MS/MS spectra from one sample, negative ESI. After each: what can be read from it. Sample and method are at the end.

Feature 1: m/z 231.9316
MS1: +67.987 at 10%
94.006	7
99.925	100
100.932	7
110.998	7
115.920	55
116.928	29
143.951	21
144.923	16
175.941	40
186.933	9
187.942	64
Likely inorganic or metal-containing ion. Estimated probability 0.80. Elutes at 27 s. Collision energy 57.

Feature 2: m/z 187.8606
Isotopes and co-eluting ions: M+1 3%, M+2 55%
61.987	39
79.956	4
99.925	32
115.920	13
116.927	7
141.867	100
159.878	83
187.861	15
Likely inorganic or metal-containing ion. Estimated probability 0.80. Elutes at 27 s. Collision energy 57.

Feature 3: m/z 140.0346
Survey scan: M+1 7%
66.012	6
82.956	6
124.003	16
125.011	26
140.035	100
Likely formula C6H7NO3 ([M-H]-, ion C6H6NO3-). Estimated probability 0.73. Elutes at 28 s. Collision energy 57.
Structure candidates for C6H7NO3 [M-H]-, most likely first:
- 3-ethanimidoyloxolane-2,4-dione, CC(=N)C1C(=O)COC1=O: 11%
- 4-hydroxy-3-methoxy-1H-pyridin-2-one, COc1c(O)cc[nH]c1=O: 4%
- 3-hydroxy-2-methoxy-1H-pyridin-4-one, COc1[nH]ccc(=O)c1O: 3%
- not listed: 82%

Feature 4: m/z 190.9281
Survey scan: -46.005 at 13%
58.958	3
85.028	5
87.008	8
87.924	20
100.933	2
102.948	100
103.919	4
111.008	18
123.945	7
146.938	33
Likely inorganic or metal-containing ion. Estimated probability 0.80. Elutes at 30 s. Collision energy 57.

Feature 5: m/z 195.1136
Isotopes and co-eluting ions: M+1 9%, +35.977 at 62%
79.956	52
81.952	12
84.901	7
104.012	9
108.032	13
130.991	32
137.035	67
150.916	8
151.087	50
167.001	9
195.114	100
Likely formula C10H16N2O2 ([M-H]-, ion C10H15N2O2-). This scan alone may not settle the call. Estimated probability 0.75. Elutes at 30 s. Collision energy 57.
Annotated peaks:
- 137.035 C6H5N2O2- loss of C4H10
- 151.087 C8H11N2O- loss of C2H4O
- 195.114 C10H15N2O2- precursor
Structure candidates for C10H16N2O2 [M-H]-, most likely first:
- CC(C)Cc1ncc(C(C)O)[nH]c1=O (in silico): 10%
- CC(C)Cc1cnc(C(C)O)c(=O)[nH]1 (in silico): 3%
- not listed: 87%

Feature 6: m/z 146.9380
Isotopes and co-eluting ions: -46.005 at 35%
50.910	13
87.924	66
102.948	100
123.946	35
Reads as iron adduct ion (FeC2H3O4-). Estimated probability 0.96. Elutes at 31 s. Collision energy 57.

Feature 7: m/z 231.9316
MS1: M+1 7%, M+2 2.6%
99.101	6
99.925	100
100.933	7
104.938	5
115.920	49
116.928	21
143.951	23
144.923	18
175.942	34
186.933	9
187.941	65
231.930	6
Likely inorganic or metal-containing ion. Estimated probability 0.80. Elutes at 31 s. Collision energy 57.

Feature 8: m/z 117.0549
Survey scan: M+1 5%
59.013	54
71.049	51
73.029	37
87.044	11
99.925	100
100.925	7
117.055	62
Ion formula C5H9O3-; adduct and structure open. Estimated probability 0.99. Elutes at 33 s. Collision energy 57.
Annotated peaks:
- 59.013 C2H3O2- loss of C3H6O
- 71.049 C4H7O- loss of CH2O2
- 73.029 C3H5O2- loss of C2H4O
- 87.044 C4H7O2- loss of CH2O
- 117.055 C5H9O3- precursor

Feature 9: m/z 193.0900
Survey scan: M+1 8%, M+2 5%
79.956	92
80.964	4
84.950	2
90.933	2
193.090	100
[M-H]- of C8H18O3S; best candidate, uncertain: octane-1-sulfonic acid, CCCCCCCCS(=O)(=O)O. Likely class: Organic sulfonic acids and derivatives. Estimated probability 0.52. Elutes at 34 s. Collision energy 57.
Annotated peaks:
- 80.964 HO3S-
- 193.090 C8H17O3S- precursor
Structure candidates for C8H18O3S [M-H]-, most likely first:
- octane-1-sulfonic acid, CCCCCCCCS(=O)(=O)O: 52%
- not listed: 48%

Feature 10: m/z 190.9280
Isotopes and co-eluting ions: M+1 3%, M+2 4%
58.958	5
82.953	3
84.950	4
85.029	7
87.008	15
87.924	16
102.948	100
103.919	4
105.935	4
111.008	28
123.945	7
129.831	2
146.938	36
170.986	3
Likely inorganic or metal-containing ion. Estimated probability 0.80. Elutes at 35 s. Collision energy 57.

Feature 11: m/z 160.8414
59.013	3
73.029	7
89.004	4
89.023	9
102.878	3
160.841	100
Likely inorganic or metal-containing ion. This scan alone may not settle the call. Estimated probability 0.78. Elutes at 35 s. Collision energy 57.

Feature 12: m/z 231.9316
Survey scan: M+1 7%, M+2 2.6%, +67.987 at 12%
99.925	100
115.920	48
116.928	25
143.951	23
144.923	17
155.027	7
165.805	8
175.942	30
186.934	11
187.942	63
Likely inorganic or metal-containing ion. Estimated probability 0.80. Elutes at 35 s. Collision energy 57.

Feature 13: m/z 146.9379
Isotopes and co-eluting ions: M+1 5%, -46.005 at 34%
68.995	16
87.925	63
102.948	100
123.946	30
Reads as iron adduct ion (FeC2H3O4-). Estimated probability 0.96. Elutes at 35 s. Collision energy 57.

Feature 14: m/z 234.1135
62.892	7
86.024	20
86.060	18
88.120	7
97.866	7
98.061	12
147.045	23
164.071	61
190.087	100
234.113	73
[M-H]- of C13H17NO3, probably Phe-C4:0, CCCC(=O)NC(Cc1ccccc1)C(=O)O. Likely class: Carboxylic acids and derivatives. Estimated probability 0.77. The spectrum may be mixed. Elutes at 36 s. Collision energy 57.
Annotated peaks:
- 86.024 C3H4NO2-
- 86.060 C4H8NO- (piece *NC(=O)CCC)
- 98.061 C5H8NO-
- 147.045 C9H7O2- (piece *C(Cc1ccccc1)C(=O)O)
- 164.071 C9H10NO2- (piece *NC(Cc1ccccc1)C(=O)O)
- 190.087 C11H12NO2- loss of C2H4O
- 234.113 C13H16NO3- precursor
Structure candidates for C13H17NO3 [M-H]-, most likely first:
- Phe-C4:0, CCCC(=O)NC(Cc1ccccc1)C(=O)O: 77%
- 2-(2-methylpropanoylamino)-3-phenylpropanoic acid, CC(C)C(=O)NC(Cc1ccccc1)C(=O)O: 10%
- not listed: 13%

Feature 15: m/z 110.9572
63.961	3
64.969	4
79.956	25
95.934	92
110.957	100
[M-H]- of CH4O2S2; best candidate, uncertain: (sulfanylsulfonyl)methane, CS(=O)(=O)S. Estimated probability 0.53. Elutes at 36 s. Collision energy 57.
Annotated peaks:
- 64.969 HO2S- loss of CH2S
- 110.957 CH3O2S2- precursor
Structure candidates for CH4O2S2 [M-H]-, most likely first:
- (sulfanylsulfonyl)methane, CS(=O)(=O)S: 53%
- sulfinosulfanylmethane, CSS(=O)O: 14%
- not listed: 33%

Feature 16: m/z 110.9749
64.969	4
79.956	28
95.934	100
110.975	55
Likely inorganic or metal-containing ion. Estimated probability 0.80. The spectrum may be mixed. Elutes at 37 s. Collision energy 57.

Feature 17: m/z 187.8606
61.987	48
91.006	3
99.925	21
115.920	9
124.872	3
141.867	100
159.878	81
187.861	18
Likely inorganic or metal-containing ion. Estimated probability 0.80. Elutes at 38 s. Collision energy 57.

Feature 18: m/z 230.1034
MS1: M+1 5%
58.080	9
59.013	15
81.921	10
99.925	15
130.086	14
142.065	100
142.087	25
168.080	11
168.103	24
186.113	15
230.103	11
Likely formula C10H17NO5 ([M-H]-, ion C10H16NO5-). Elutes at 38 s. Collision energy 57.

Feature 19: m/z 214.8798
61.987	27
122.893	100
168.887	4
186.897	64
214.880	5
Likely inorganic or metal-containing ion. Estimated probability 0.80. Elutes at 38 s. Collision energy 57.

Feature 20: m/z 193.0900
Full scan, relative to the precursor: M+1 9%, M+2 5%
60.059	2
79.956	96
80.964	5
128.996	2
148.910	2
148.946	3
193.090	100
[M-H]- of C8H18O3S; best candidate, uncertain: octane-1-sulfonic acid, CCCCCCCCS(=O)(=O)O. Estimated probability 0.52. Elutes at 38 s. Collision energy 57.
Annotated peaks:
- 80.964 HO3S-
- 193.090 C8H17O3S- precursor
Structure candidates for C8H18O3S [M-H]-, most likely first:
- octane-1-sulfonic acid, CCCCCCCCS(=O)(=O)O: 52%
- not listed: 48%

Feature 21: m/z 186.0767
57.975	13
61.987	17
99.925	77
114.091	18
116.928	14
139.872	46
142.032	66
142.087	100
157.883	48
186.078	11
Tentative composition C8H12NO4-. Much of the strong signal is not assigned to this ion. The spectrum may be mixed. Elutes at 38 s. Collision energy 57.

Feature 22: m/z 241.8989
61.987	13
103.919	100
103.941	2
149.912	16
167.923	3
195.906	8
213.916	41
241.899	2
Likely inorganic or metal-containing ion. Estimated probability 0.80. Elutes at 39 s. Collision energy 57.

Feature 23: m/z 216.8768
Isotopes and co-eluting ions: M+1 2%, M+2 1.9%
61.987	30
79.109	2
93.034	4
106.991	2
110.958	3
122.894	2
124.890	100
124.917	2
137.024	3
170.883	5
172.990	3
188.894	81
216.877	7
Likely inorganic or metal-containing ion. Estimated probability 0.80. Elutes at 39 s. Collision energy 57.

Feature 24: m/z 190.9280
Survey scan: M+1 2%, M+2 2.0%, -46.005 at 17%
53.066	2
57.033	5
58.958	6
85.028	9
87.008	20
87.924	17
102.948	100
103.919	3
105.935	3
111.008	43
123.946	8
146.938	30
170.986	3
Likely inorganic or metal-containing ion. Estimated probability 0.80. Elutes at 40 s. Collision energy 57.

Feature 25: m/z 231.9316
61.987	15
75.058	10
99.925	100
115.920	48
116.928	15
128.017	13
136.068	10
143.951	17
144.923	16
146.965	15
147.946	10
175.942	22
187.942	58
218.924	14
Likely inorganic or metal-containing ion. Estimated probability 0.80. Elutes at 40 s. Collision energy 57.

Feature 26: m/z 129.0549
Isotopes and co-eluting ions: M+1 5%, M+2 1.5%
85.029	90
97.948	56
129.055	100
Likely formula C6H10O3 ([M-H]-, ion C6H9O3-). This scan alone may not settle the call. Estimated probability 0.73. Elutes at 40 s. Collision energy 57.
Annotated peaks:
- 85.029 C4H5O2- loss of C2H4O
- 129.055 C6H9O3- precursor
Structure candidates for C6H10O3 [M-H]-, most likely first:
- 2-Oxohexanoic acid, CCCCC(=O)C(=O)O: 28%
- 4-hydroxy-2-methylidenepentanoic acid, C=C(CC(C)O)C(=O)O: 3%
- not listed: 69%

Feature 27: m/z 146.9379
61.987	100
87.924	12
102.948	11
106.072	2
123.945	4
Likely inorganic or metal-containing ion. This scan alone may not settle the call. Estimated probability 0.78. The spectrum may be mixed. Elutes at 40 s. Collision energy 57.

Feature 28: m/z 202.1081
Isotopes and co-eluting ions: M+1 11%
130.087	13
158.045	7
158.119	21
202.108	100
Likely formula C9H17NO4 ([M-H]-, ion C9H16NO4-). Estimated probability 0.79. Elutes at 41 s. Collision energy 57.
Annotated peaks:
- 130.087 C6H12NO2- loss of C3H4O2
- 158.045 C6H8NO4- loss of C3H8
- 158.119 C8H16NO2- loss of CO2
- 202.108 C9H16NO4- precursor
Structure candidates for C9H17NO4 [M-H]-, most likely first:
- N-Lactoyl-leucine (N-Lac-Leu), CC(C)CC(NC(=O)C(C)O)C(=O)O: 21%
- 6-(2-carboxyethylamino)hexanoic acid, O=C(O)CCCCCNCCC(=O)O: 5%
- not listed: 74%

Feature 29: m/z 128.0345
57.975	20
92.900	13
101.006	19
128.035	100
Tentative composition C5H6NO3-. This scan alone may not settle the call. Elutes at 41 s. Collision energy 57.

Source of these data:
Instrument: Thermo Q Exactive HF hybrid Orbitrap
Run type: medium control
Dose: 20 µM
Material: bacterial growth medium
Medium: Brain Heart Infusion
Treatment: Buspironehydrochloride
Sample: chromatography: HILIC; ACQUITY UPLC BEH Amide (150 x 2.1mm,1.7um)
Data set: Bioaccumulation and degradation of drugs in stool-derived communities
